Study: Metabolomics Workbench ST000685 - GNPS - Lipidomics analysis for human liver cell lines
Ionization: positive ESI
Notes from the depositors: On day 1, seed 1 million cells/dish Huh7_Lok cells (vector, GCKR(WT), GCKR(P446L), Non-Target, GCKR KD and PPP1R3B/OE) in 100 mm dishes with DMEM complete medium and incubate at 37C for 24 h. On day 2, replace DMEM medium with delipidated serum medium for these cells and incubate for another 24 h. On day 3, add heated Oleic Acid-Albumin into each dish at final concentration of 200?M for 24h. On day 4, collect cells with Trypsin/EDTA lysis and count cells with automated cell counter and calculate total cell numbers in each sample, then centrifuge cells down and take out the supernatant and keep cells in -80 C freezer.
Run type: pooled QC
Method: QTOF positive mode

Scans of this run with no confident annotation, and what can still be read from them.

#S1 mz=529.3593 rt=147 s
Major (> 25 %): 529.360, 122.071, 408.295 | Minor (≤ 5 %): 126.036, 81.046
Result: Likely formula C30H49N4O2S ([M]+, ion C30H49N4O2S+). Likely class: Diazines.
Possible structures for C30H49N4O2S [M]+ (probability): CCCCCCCCC=CCCCCCCCC(=O)OCCc1sc[n+](Cc2cnc(C)nc2N)c1C (in silico): 14%; other: 86%
Peaks: 122.071 C6H8N3+; 126.036 C6H8NS+; 408.295 C24H42NO2S+ (loss of C6H7N3); 529.360 C30H49N4O2S+ precursor

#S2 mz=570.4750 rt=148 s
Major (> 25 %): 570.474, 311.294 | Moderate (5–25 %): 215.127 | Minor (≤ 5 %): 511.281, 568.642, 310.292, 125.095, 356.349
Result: Tentative formulas, best first: C33H64NO6+ (80% of fragment height). Assuming C33H64NO6+: fragments: 311.294 C20H39O2+, 215.127 C11H19O4+.

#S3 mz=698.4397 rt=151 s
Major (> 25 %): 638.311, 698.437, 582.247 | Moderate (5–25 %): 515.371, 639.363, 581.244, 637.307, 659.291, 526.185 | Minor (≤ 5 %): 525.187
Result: Tentative composition C35H66NNaO9P+. This ion alone may not settle the call. Much of the strong signal is not assigned to this ion.

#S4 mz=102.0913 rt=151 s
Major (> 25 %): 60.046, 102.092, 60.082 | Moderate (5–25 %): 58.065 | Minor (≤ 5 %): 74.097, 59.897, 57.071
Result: Tentative composition C5H12NO+.

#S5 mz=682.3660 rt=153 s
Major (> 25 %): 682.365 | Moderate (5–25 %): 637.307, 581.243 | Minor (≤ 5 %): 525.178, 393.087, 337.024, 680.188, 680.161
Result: Mass differences fit C2H7N to 637.307. Tentative formulas, best first: C31H56NO15+ (89% of fragment height).

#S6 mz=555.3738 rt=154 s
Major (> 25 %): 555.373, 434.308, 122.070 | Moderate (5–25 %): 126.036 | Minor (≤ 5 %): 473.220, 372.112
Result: Tentative composition C32H51N4O2S+. Likely class: Diazines.
Possible structures for C32H51N4O2S [M]+ (probability): CCCCCC=CCC=CCCCCCCCCCC(=O)OCCc1sc[n+](Cc2cnc(C)nc2N)c1C (in silico): 11%; CCCCCC=CCC=CCCCCCCCCCC(=O)Nc1nc(C)ncc1C[n+]1csc(CCO)c1C (in silico): 4%; other: 85%
Peaks: 122.070 C6H8N3+; 126.036 C6H8NS+; 555.373 C32H51N4O2S+ precursor

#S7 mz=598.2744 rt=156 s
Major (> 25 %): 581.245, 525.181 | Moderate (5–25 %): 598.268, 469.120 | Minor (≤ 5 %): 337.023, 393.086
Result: Mass differences fit NH3 to 581.245. Tentative formulas, best first: C31H40N3O9+ (100% of fragment height).

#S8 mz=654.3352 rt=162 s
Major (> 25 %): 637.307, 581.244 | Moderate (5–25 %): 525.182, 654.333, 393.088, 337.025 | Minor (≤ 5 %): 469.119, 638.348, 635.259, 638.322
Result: [M+NH4]+ of C33H50O8P2; best candidate, uncertain: CC(C)(C)c1ccc(OP2(=O)OCC3(CO2)COP(=O)(Oc2ccc(C(C)(C)C)cc2C(C)(C)C)OC3)c(C(C)(C)C)c1.
Possible structures for C33H50O8P2 [M+NH4]+ (probability): CC(C)(C)c1ccc(OP2(=O)OCC3(CO2)COP(=O)(Oc2ccc(C(C)(C)C)cc2C(C)(C)C)OC3)c(C(C)(C)C)c1: 63%; other: 37%
Peaks: 469.119 C21H27O8P2+ (loss of C12H27N); 525.182 C25H35O8P2+ (loss of C8H19N); 581.244 C29H43O8P2+ (loss of C4H11N); 637.307 C33H51O8P2+ (loss of NH3); 654.333 C33H54NO8P2+ precursor

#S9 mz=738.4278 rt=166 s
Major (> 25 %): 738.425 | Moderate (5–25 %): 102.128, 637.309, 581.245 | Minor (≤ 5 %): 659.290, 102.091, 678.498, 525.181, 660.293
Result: Fragments with one fitting formula: 102.128 C6H16N+. Tentative formulas, best first: C35H64NO15+ (76% of fragment height).

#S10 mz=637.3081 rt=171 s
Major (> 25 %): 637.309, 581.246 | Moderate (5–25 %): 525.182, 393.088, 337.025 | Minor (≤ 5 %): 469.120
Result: Tentative composition C33H51O8P2+. This ion alone may not settle the call.
Peaks: 393.088 C15H23O8P2+; 469.120 C21H27O8P2+ (loss of C12H24); 525.182 C25H35O8P2+ (loss of C8H16); 581.246 C29H43O8P2+ (loss of C4H8); 637.309 C33H51O8P2+ precursor

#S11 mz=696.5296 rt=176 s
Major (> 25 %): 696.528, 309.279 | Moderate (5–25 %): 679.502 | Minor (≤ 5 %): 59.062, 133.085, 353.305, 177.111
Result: [M+NH4]+ of C36H70O11; a weak lead is CCCCCCCCC=CCCCCCCCC(=O)OCCOCCOCCOCCOCCOCCOCCOCCOCCO or something close to it.
Possible structures for C36H70O11 [M+NH4]+ (probability): CCCCCCCCC=CCCCCCCCC(=O)OCCOCCOCCOCCOCCOCCOCCOCCOCCO: 59%; other: 41%
Peaks: 309.279 C20H37O2+; 679.502 C36H71O11+ (loss of NH3); 696.528 C36H74NO11+ precursor

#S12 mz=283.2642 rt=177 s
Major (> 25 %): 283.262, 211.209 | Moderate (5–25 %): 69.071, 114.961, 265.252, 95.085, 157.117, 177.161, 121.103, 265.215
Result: Composition C18H35O2+; not identified further.

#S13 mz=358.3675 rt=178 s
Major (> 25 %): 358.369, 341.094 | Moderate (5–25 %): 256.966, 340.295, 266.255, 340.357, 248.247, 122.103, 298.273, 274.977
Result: Mass differences fit H2O to 340.357.

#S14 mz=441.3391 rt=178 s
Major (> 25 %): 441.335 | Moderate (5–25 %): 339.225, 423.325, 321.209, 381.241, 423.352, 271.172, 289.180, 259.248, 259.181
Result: Tentative composition C29H45O3+. A better scan would help confirm this.

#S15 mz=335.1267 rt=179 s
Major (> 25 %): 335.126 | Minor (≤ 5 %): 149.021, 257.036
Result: [M+Na]+ of C19H20O4; probably Benzyl butyl phthalate, CCCCOC(=O)c1ccccc1C(=O)OCc1ccccc1 or a near isomer. Likely class: Benzene and substituted derivatives. This ion alone may not settle the call.
Peaks: 149.021 C6H6NaO3+ (loss of C13H14O); 335.126 C19H20NaO4+ precursor

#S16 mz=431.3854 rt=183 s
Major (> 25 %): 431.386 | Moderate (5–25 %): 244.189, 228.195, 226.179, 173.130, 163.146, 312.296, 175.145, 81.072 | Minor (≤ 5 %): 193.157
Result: Tentative formulas, best first: C24H51N2O4+ (62% of fragment height).

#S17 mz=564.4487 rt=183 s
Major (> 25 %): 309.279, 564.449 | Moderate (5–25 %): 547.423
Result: [M+NH4]+ of C30H58O8; probably CCCCCCCCC=CCCCCCCCC(=O)OCCOCCOCCOCCOCCOCCO or a near isomer. Likely class: Fatty Acyls.
Possible structures for C30H58O8 [M+NH4]+ (probability): CCCCCCCCC=CCCCCCCCC(=O)OCCOCCOCCOCCOCCOCCO: 74%; other: 26%
Peaks: 309.279 C20H37O2+; 547.423 C30H59O8+ (loss of NH3); 564.449 C30H62NO8+ precursor

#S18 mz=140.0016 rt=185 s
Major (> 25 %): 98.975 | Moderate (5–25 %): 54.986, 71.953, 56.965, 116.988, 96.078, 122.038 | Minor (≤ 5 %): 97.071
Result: Reads as inorganic or metal-containing ion.

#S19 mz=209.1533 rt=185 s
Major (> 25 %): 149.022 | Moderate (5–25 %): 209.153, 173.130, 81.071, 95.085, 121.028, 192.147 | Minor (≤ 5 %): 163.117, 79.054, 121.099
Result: Tentative composition C13H21O2+. This ion alone may not settle the call. Much of the strong signal is not assigned to this ion.

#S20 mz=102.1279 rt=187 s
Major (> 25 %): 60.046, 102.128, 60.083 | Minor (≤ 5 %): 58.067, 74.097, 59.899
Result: Tentative composition C6H16N+.

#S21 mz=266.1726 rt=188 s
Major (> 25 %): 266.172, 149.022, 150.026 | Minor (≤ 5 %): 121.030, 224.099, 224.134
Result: Composition C13H25NNaO3+; not identified further. This ion alone may not settle the call.

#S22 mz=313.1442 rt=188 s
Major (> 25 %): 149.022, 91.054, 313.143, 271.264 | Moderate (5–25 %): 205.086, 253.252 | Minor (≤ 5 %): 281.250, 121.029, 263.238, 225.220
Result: [M+H]+ of C19H20O4; probably Benzyl butyl phthalate, CCCCOC(=O)c1ccccc1C(=O)OCc1ccccc1 or a near isomer. Likely class: Benzene and substituted derivatives.
Possible structures for C19H20O4 [M+H]+ (probability): Benzyl butyl phthalate, CCCCOC(=O)c1ccccc1C(=O)OCc1ccccc1: 44%; other: 56%
Peaks: 91.054 C7H7+; 121.029 C7H5O2+ (loss of C12H16O2); 149.022 C8H5O3+ (loss of C11H16O); 205.086 C12H13O3+ (loss of C7H8O); 313.143 C19H21O4+ precursor

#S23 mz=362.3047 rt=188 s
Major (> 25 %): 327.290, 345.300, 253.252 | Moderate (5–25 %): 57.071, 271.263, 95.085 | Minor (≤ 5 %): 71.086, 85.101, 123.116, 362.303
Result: Tentative formulas, best first: C23H40NO2+ (94% of fragment height). Top candidate: [M+H]+ of C23H39NO2. Assuming C23H40NO2+: peaks explained: 271.263 C17H35O2+, 253.252 C17H33O+, 95.085 C7H11+, 71.086 C5H11+.

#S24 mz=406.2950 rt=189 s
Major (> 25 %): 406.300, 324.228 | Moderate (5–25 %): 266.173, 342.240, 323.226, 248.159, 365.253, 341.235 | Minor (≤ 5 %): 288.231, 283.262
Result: Tentative formulas, best first: C24H40NO4+ (79% of fragment height).

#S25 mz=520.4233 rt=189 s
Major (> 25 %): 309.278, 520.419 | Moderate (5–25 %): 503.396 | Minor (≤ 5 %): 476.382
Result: Likely formula C28H54O7 ([M+NH4]+, ion C28H58NO7+). Much of the strong signal is not assigned to this ion.

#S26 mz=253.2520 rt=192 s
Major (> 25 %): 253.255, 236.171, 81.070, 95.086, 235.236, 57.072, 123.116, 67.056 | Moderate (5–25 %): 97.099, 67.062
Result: Fragments with one fitting formula: 97.099 C7H13+, 95.086 C7H11+, 81.070 C6H9+.

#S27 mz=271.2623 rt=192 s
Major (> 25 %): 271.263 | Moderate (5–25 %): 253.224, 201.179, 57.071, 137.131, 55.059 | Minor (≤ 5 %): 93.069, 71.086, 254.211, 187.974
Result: Tentative composition C17H35O2+. A better scan would help confirm this.

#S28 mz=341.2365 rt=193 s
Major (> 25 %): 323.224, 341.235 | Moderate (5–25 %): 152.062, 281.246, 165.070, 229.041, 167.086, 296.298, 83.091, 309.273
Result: Mass differences fit H2O to 323.224.

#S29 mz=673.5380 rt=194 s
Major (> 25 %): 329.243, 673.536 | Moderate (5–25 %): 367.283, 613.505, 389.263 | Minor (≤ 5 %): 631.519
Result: Tentative formulas, best first: C37H73N2O8+ (96% of fragment height).

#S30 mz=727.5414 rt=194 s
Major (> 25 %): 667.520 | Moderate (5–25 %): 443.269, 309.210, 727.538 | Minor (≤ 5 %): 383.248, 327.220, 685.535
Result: Mass differences fit C2H4O2 to 667.520. Tentative formulas, best first: C40H76N2O7P+ (100% of fragment height).
